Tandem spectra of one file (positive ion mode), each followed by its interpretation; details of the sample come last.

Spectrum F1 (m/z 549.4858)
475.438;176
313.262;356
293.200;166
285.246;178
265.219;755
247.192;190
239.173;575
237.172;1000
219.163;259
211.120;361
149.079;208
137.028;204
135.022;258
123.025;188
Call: Composition C35H65O4+; not identified further. A better scan would help confirm this. Some main peaks are unassigned, so the spectrum may be mixed. It comes off at 27.1 min.

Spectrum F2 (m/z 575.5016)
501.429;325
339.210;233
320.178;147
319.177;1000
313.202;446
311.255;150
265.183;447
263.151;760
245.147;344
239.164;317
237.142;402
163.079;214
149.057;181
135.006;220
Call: Composition C37H67O4+; not identified further. A better scan would help confirm this. Some main peaks are unassigned, so the spectrum may be mixed. It comes off at 27.2 min.

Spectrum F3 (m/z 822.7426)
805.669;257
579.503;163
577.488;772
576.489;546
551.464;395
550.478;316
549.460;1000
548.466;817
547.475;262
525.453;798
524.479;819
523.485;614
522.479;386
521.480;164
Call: Tentative composition C51H98NO6+. The selected precursor is its M+2 isotope peak. It comes off at 27.2 min.

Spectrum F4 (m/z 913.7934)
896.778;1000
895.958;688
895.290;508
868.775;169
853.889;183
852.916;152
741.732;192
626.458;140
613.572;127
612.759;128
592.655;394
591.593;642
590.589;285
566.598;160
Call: Composition C57H105N2O6+; not identified further. This ion alone may not settle the call. It comes off at 27.3 min.

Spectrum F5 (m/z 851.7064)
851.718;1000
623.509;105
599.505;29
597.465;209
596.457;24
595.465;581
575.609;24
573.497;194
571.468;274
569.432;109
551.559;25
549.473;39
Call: Assigned ions: 599.505 C39H67O4+, 571.468 C35H64NaO4+. Tentative composition C53H96NaO6+. It comes off at 27.3 min.

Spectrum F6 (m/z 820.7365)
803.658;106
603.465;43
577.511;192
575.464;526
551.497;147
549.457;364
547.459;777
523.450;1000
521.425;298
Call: Tentative composition C51H98NO6+. Some main peaks are unassigned, so the spectrum may be mixed. It comes off at 27.3 min.

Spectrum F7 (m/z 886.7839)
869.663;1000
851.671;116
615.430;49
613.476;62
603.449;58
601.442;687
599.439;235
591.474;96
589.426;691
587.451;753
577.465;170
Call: Tentative composition C56H104NO6+. A better scan would help confirm this. Some main peaks are unassigned, so the spectrum may be mixed. It comes off at 27.4 min.

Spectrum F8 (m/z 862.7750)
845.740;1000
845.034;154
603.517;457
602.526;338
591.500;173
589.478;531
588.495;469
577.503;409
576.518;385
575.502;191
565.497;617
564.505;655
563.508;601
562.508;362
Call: Composition C54H102NO6+; not identified further. The selected precursor is its M+2 isotope peak. It comes off at 27.4 min.

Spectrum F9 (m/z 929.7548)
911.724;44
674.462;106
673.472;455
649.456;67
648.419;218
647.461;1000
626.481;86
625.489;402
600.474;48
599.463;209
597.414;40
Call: Tentative composition C59H102NaO6+. It comes off at 27.5 min.

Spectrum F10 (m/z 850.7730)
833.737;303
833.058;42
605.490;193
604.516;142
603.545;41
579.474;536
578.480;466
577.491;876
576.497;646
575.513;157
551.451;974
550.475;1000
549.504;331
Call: Tentative composition C53H102NO6+. The selected precursor is its M+2 isotope peak. It comes off at 27.6 min.

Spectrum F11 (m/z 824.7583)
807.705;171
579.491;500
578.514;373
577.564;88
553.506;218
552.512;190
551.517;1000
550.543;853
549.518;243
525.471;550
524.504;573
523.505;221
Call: Tentative composition C51H100NO6+. The selected precursor is its M+2 isotope peak. It comes off at 27.6 min.

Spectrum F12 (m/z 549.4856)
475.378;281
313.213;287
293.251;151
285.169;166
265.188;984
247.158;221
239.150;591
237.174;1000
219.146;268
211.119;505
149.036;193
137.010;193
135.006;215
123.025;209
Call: Composition C35H65O4+; not identified further. A better scan would help confirm this. Some main peaks are unassigned, so the spectrum may be mixed. It comes off at 27.6 min.

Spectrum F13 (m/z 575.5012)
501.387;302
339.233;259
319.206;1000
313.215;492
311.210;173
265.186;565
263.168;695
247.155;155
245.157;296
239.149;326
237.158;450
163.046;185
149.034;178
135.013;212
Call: Composition C37H67O4+; not identified further. A better scan would help confirm this. Some main peaks are unassigned, so the spectrum may be mixed. It comes off at 27.6 min.

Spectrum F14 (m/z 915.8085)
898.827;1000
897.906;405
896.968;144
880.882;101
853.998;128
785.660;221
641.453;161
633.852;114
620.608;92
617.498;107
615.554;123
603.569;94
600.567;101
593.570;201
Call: Composition C57H107N2O6+; not identified further. This ion alone may not settle the call. Some main peaks are unassigned, so the spectrum may be mixed. It comes off at 27.7 min.

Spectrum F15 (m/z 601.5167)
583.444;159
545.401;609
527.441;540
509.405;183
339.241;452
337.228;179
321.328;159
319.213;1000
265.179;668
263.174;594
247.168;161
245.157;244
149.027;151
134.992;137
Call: Tentative composition C39H69O4+. A better scan would help confirm this. Some main peaks are unassigned, so the spectrum may be mixed. It comes off at 27.7 min.

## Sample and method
Source: Homo sapiens
Acquired on: LTQ Velos ETD
Method: LC-MS/MS lipidomics positive mode
Material: blood plasma
Clinical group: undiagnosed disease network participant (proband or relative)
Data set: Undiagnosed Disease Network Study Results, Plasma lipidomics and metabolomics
